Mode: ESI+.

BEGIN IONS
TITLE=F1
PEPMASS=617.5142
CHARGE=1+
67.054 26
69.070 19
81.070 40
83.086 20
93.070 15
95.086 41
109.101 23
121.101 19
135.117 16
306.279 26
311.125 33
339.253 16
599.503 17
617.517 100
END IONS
Ion formula probably C39H69O5+. Retention time: 9.3 min.
Peak assignments: 67.054 = C5H7+; 69.070 = C5H9+; 81.070 = C6H9+; 83.086 = C6H11+; 93.070 = C7H9+; 95.086 = C7H11+; 109.101 = C8H13+; 121.101 = C9H13+; 135.117 = C10H15+; 339.253 = C20H35O4+; 599.503 = C39H67O4+ (H2O lost); 617.517 = C39H69O5+ precursor

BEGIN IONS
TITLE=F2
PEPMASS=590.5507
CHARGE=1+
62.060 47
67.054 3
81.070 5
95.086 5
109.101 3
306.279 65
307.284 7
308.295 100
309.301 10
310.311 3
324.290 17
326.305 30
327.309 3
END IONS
Likely formula C38H71NO3 ([M+H]+, ion C38H72NO3+). Retention time: 9.4 min.
Peak assignments: 62.060 = C2H8NO+; 81.070 = C6H9+; 95.086 = C7H11+; 306.279 = C20H36NO+; 308.295 = C20H38NO+; 324.290 = C20H38NO2+; 326.305 = C20H40NO2+

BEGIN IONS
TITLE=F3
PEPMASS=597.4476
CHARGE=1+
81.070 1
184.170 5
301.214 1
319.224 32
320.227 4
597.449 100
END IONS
Ion formula probably C36H62NaO5+. Retention time: 9.2 min.
Ranked candidates for C36H62O5 [M+Na]+: CCC=CCC=CCC(O)CCCCCCCCC(=O)OC(CC=CCC=CCC)CCCCCCCCC(=O)O (10%); CCC=CCCC(O)CC=CCCCCCCCC(=O)OC(CC=CCCCCCCCC(=O)O)CCC=CCC (5%); not listed (85%)
Peak assignments: 319.224 = C18H32NaO3+; 597.449 = C36H62NaO5+ precursor

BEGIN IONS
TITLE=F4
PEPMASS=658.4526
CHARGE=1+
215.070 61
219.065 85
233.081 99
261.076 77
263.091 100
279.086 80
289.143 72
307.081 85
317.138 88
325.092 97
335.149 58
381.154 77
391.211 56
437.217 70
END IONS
Ion formula probably C35H64NO10+. Retention time: 9.3 min.
Peak assignments: 215.070 = C13H11O3+; 219.065 = C12H11O4+; 233.081 = C13H13O4+; 261.076 = C14H13O5+; 263.091 = C14H15O5+; 279.086 = C14H15O6+; 289.143 = C17H21O4+; 307.081 = C15H15O7+; 317.138 = C18H21O5+; 325.092 = C15H17O8+; 335.149 = C18H23O6+

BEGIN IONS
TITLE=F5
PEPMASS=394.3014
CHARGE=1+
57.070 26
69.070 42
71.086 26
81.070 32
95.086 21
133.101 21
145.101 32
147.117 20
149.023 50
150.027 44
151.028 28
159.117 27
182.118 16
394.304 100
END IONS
Small ions: 159.117 C12H15+, 147.117 C11H15+, 145.101 C11H13+, 133.101 C10H13+, 95.086 C7H11+, 81.070 C6H9+, 71.086 C5H11+, 69.070 C5H9+, 57.070 C4H9+. Retention time: 9.3 min.

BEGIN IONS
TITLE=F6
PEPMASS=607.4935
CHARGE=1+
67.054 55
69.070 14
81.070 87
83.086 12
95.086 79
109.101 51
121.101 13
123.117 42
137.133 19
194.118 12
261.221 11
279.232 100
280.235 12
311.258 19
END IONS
Ion formula probably C37H67O6+. Retention time: 9.4 min.
Peak assignments: 67.054 = C5H7+; 69.070 = C5H9+; 81.070 = C6H9+; 83.086 = C6H11+; 95.086 = C7H11+; 109.101 = C8H13+; 121.101 = C9H13+; 123.117 = C9H15+; 137.133 = C10H17+; 261.221 = C18H29O+; 279.232 = C18H31O2+; 311.258 = C19H35O3+

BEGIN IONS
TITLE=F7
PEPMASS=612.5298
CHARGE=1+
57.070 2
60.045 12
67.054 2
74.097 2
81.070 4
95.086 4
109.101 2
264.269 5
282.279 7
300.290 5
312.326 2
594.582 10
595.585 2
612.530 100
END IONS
Small ions: 109.101 C8H13+, 95.086 C7H11+, 81.070 C6H9+, 74.097 C4H12N+, 67.054 C5H7+, 60.045 C2H6NO+, 57.070 C4H9+. Retention time: 9.4 min.

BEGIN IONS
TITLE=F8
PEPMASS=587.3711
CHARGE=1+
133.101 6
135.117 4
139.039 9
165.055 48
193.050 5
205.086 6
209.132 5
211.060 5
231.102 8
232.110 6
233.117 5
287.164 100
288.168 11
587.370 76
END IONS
Small ions: 139.039 C7H7O3+, 133.101 C10H13+. Retention time: 9.5 min.

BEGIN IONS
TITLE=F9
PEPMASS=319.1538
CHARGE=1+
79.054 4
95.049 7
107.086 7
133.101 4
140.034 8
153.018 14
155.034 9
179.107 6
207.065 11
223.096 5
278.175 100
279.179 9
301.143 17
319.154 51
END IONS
Likely formula C18H22O5 ([M+H]+, ion C18H23O5+). Some main peaks are unassigned, so the spectrum may be mixed. Retention time: 9.4 min.

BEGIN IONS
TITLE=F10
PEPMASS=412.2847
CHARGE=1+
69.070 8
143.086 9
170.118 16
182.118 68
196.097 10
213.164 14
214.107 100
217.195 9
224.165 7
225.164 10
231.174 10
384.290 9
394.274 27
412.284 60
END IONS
The ion is C26H38NO3+. Likely class: Prenol lipids. Retention time: 9.5 min.
Peak assignments: 69.070 = C5H9+; 143.086 = C11H11+; 170.118 = C9H16NO2+; 182.118 = C10H16NO2+; 196.097 = C10H14NO3+; 213.164 = C16H21+; 217.195 = C16H25+; 224.165 = C13H22NO2+; 225.164 = C17H21+; 231.174 = C16H23O+; 384.290 = C25H38NO2+ (CO lost); 394.274 = C26H36NO2+ (H2O lost); 412.284 = C26H38NO3+ precursor

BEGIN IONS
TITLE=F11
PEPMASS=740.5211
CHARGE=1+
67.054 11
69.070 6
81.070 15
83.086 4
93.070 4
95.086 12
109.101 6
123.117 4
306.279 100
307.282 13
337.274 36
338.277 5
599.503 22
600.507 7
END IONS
Likely formula C41H74NO8P ([M+H]+, ion C41H75NO8P+). Likely class: Glycerophospholipids. Retention time: 9.3 min.
Ranked candidates for C41H74NO8P [M+H]+: LNAPE 18:2/N-18:2, CCCCCC=CCC=CCCCCCCCC(=O)NCCOP(=O)(O)OCC(O)COC(=O)CCCCCCCC=CCC=CCCCCC (30%); not listed (70%)
Peak assignments: 67.054 = C5H7+; 69.070 = C5H9+; 81.070 = C6H9+; 83.086 = C6H11+; 93.070 = C7H9+; 95.086 = C7H11+; 109.101 = C8H13+; 306.279 = C20H36NO+; 337.274 = C21H37O3+; 599.503 = C39H67O4+

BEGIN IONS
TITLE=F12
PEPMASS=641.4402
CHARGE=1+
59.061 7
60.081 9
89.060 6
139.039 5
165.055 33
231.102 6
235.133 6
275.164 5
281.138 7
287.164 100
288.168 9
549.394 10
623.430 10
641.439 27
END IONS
Small ions: 139.039 C7H7O3+, 89.060 C4H9O2+, 60.081 C3H10N+, 59.061 C2H7N2+. Retention time: 9.4 min.

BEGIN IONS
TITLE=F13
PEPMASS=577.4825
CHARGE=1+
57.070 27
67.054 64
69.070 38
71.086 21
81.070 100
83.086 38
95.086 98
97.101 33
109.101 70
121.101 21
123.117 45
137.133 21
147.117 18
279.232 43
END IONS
Ion formula probably C36H65O5+. Likely class: Glycerolipids. This scan alone may not settle the call. Retention time: 9.5 min.
Peak assignments: 57.070 = C4H9+; 67.054 = C5H7+; 69.070 = C5H9+; 71.086 = C5H11+; 81.070 = C6H9+; 83.086 = C6H11+; 95.086 = C7H11+; 97.101 = C7H13+; 109.101 = C8H13+; 121.101 = C9H13+; 123.117 = C9H15+; 137.133 = C10H17+; 147.117 = C11H15+; 279.232 = C18H31O2+

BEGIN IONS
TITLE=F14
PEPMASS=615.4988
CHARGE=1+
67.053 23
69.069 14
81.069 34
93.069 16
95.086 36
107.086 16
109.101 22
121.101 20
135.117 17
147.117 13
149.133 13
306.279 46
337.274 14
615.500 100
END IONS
The ion is C39H67O5+. Likely class: Glycerolipids. This scan alone may not settle the call. Retention time: 9.4 min.
Peak assignments: 67.053 = C5H7+; 69.069 = C5H9+; 81.069 = C6H9+; 95.086 = C7H11+; 107.086 = C8H11+; 109.101 = C8H13+; 121.101 = C9H13+; 135.117 = C10H15+; 147.117 = C11H15+; 149.133 = C11H17+; 337.274 = C21H37O3+; 615.500 = C39H67O5+ precursor

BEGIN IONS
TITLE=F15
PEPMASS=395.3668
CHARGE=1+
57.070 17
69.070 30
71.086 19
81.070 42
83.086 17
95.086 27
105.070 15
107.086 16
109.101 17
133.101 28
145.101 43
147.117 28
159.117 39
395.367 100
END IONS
Likely formula C29H50O2 ([M+H-2H2O]+, ion C29H47+). Likely class: Steroids and steroid derivatives. Retention time: 9.3 min.
Peak assignments: 57.070 = C4H9+; 69.070 = C5H9+; 71.086 = C5H11+; 81.070 = C6H9+; 83.086 = C6H11+; 95.086 = C7H11+; 105.070 = C8H9+; 107.086 = C8H11+; 109.101 = C8H13+; 133.101 = C10H13+; 145.101 = C11H13+; 147.117 = C11H15+; 159.117 = C12H15+; 395.367 = C29H47+ precursor

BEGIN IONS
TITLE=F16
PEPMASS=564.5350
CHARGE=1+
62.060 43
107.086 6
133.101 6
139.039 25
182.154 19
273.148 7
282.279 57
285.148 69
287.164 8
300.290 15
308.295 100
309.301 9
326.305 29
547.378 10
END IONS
Likely formula C36H69NO3 ([M+H]+, ion C36H70NO3+). Likely class: Fatty Acyls. Retention time: 9.3 min.
Ranked candidates for C36H69NO3 [M+H]+: N-hexadecanoyl-N-(2-hydroxyethyl)octadec-9-enamide, CCCCCCCCC=CCCCCCCCC(=O)N(CCO)C(=O)CCCCCCCCCCCCCCC (19%); CCCCCCCCC=CCCCCCCCC(=O)NCCOC(=O)CCCCCCCCCCCCCCC (in silico) (10%); CCCCCCCCC=CCCCCCCCC(=O)OCCNC(=O)CCCCCCCCCCCCCCC (in silico) (7%); not listed (64%)
Peak assignments: 62.060 = C2H8NO+; 107.086 = C8H11+; 133.101 = C10H13+; 139.039 = C7H7O3+; 182.154 = C11H20NO+; 282.279 = C18H36NO+; 300.290 = C18H38NO2+; 308.295 = C20H38NO+; 326.305 = C20H40NO2+

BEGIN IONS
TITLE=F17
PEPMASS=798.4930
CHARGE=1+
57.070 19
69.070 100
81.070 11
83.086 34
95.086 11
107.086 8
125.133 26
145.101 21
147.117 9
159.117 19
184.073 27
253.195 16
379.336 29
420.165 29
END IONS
Small ions: 159.117 C12H15+, 147.117 C11H15+, 145.101 C11H13+, 125.133 C9H17+, 107.086 C8H11+, 95.086 C7H11+, 83.086 C6H11+, 81.070 C6H9+, 69.070 C5H9+, 57.070 C4H9+. Retention time: 9.5 min.

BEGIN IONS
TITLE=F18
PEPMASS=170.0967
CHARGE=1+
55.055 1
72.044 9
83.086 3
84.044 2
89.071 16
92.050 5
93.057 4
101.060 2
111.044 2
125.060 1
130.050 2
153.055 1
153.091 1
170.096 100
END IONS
The ion is C12H12N+. Retention time: 9.3 min.

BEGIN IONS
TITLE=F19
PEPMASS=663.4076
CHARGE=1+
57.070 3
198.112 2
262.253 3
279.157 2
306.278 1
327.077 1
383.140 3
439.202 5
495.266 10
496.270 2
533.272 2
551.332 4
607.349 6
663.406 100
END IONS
Small ions: 57.070 C4H9+. Retention time: 9.3 min.

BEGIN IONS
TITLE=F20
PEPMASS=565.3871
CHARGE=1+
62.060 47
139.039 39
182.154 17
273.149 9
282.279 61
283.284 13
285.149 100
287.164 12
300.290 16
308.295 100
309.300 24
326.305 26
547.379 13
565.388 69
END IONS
Ion formula probably C34H54NaO5+. Another ion of the same compound would help confirm this. Some main peaks are unassigned, so the spectrum may be mixed. Retention time: 9.3 min.

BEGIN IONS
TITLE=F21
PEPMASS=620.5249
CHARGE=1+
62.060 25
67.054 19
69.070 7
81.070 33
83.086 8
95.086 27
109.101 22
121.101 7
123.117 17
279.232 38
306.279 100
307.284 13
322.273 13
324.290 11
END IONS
Ion formula probably C38H70NO5+. Retention time: 9.3 min.
Peak assignments: 62.060 = C2H8NO+; 67.054 = C5H7+; 69.070 = C5H9+; 81.070 = C6H9+; 83.086 = C6H11+; 95.086 = C7H11+; 109.101 = C8H13+; 121.101 = C9H13+; 123.117 = C9H15+; 279.232 = C18H31O2+; 306.279 = C20H36NO+; 322.273 = C20H36NO2+; 324.290 = C20H38NO2+

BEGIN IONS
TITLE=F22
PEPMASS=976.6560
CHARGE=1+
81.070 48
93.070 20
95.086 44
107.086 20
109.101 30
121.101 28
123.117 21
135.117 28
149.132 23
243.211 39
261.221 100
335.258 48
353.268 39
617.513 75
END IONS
Small ions: 149.132 C11H17+, 135.117 C10H15+, 123.117 C9H15+, 121.101 C9H13+, 109.101 C8H13+, 107.086 C8H11+, 95.086 C7H11+, 93.070 C7H9+, 81.070 C6H9+. Retention time: 9.4 min.

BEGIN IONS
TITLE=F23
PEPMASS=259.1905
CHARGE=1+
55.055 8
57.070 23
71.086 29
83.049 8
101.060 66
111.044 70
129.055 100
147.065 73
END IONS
[M+H]+ of C14H26O4; probably Mono(2-ethylhexyl) adipate, CCCCC(CC)COC(=O)CCCCC(=O)O or a near isomer. Likely class: Fatty Acyls. Retention time: 9.3 min.
Ranked candidates for C14H26O4 [M+H]+: Mono(2-ethylhexyl) adipate, CCCCC(CC)COC(=O)CCCCC(=O)O (40%); Diisobutyl adipate, CC(C)COC(=O)CCCCC(=O)OCC(C)C (4%); not listed (56%)
Peak assignments: 55.055 = C4H7+; 57.070 = C4H9+; 71.086 = C5H11+; 83.049 = C5H7O+; 101.060 = C5H9O2+; 111.044 = C6H7O2+; 129.055 = C6H9O3+; 147.065 = C6H11O4+

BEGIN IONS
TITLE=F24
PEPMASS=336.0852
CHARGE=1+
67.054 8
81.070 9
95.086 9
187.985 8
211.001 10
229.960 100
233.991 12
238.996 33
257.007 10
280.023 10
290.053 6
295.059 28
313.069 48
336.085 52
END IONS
Precursor loses C4H8 to 280.023. Small ions: 95.086 C7H11+, 81.070 C6H9+, 67.054 C5H7+. Retention time: 9.3 min.

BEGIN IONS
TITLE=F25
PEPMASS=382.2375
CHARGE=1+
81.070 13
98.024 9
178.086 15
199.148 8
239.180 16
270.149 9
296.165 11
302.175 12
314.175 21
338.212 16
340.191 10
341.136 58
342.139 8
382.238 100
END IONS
The ion is C24H32NO3+. Retention time: 9.4 min.
Peak assignments: 81.070 = C6H9+; 98.024 = C4H4NO2+; 178.086 = C10H12NO2+; 199.148 = C15H19+; 239.180 = C18H23+; 270.149 = C17H20NO2+; 296.165 = C19H22NO2+ (C5H10O lost); 302.175 = C18H24NO3+ (C6H8 lost); 314.175 = C19H24NO3+ (C5H8 lost); 338.212 = C22H28NO2+ (C2H4O lost); 340.191 = C21H26NO3+ (C3H6 lost); 382.238 = C24H32NO3+ precursor

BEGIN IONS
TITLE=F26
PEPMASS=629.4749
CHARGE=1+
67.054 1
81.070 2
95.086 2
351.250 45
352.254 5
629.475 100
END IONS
Ion formula probably C37H66NaO6+. Retention time: 9.4 min.
Peak assignments: 81.070 = C6H9+; 95.086 = C7H11+; 351.250 = C19H36NaO4+; 629.475 = C37H66NaO6+ precursor

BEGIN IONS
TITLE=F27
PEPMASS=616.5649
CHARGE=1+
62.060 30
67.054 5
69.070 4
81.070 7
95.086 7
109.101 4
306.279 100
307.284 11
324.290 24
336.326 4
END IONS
Ion formula probably C40H74NO3+. Retention time: 9.5 min.
Ranked candidates for C40H73NO3 [M+H]+: CCCCCC=CCC=CCCCCCCCC(=O)NCCOC(=O)CCCCCCCCCC=CCCCCCCCC (in silico) (11%); not listed (89%)
Peak assignments: 62.060 = C2H8NO+; 67.054 = C5H7+; 81.070 = C6H9+; 95.086 = C7H11+; 306.279 = C20H36NO+; 324.290 = C20H38NO2+

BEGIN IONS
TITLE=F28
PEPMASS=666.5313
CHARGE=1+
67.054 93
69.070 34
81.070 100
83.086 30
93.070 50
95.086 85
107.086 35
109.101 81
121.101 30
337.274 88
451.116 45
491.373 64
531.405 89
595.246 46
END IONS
Ion formula probably C39H72NO7+. Another ion of the same compound would help confirm this. Retention time: 9.5 min.
Peak assignments: 67.054 = C5H7+; 69.070 = C5H9+; 81.070 = C6H9+; 83.086 = C6H11+; 93.070 = C7H9+; 95.086 = C7H11+; 107.086 = C8H11+; 109.101 = C8H13+; 121.101 = C9H13+; 337.274 = C21H37O3+; 491.373 = C30H51O5+

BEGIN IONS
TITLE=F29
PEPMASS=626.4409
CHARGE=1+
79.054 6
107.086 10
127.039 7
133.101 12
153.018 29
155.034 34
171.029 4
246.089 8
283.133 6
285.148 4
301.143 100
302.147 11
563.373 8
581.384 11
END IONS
Ranked ion formulas (unconfirmed): C38H60NO6+ 0.67. Assuming C38H60NO6+: main product ions: 581.384 C36H53O6+, 563.373 C36H51O5+, 301.143 C18H21O4+, 285.148 C18H21O3+, 283.133 C18H19O3+, 171.029 C7H7O5+, 155.034 C7H7O4+, 153.018 C7H5O4+, 133.101 C10H13+, 127.039 C6H7O3+, 107.086 C8H11+, 79.054 C6H7+. Precursor loses C2H7N to 581.384. Retention time: 9.4 min.

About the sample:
Source: Alternaria
MS platform: Q Exactive
Study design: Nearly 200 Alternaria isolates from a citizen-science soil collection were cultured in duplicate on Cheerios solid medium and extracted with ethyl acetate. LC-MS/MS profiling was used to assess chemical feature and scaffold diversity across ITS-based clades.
Time: 3 weeks
Material: fungal culture extract
Extract: ethyl acetate
Method: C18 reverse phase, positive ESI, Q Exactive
Project: Chemical and Genetic Fungal Diversity
Tags: LCMS, ALTERNARIA
Repository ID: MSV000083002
